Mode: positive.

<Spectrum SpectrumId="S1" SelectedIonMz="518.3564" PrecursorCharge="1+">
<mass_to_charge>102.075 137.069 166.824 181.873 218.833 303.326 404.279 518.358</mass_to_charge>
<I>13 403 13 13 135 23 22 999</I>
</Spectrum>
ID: C27H49N3NaO5+; most likely C27H49N3O5 as [M+Na]+. No structure assigned. Class: Carboxylic acids and derivatives. This scan alone may not settle the call. Retention 352 s.
Peak assignments: 137.069: C5H10N2NaO+ | 404.279: C22H39NNaO4+ | 518.358: C27H49N3NaO5+ precursor

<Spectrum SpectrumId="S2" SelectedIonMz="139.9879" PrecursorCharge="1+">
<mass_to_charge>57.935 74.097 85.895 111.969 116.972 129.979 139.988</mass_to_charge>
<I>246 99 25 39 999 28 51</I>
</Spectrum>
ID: Reads as inorganic or metal-containing ion. Retention 355 s.

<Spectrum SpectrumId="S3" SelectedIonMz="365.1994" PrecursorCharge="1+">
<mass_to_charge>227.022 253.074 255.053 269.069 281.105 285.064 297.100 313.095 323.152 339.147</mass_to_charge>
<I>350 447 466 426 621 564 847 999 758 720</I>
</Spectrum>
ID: Reads as iron adduct ion (FeC16H37O5+). Retention 356 s.

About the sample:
The study covers: Botrytis cinerea, Bacillus subtilis
MS platform: Q Exactive HF
Method: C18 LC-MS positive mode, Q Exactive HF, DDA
Data set: Botrytis-Bacillus - Interaction
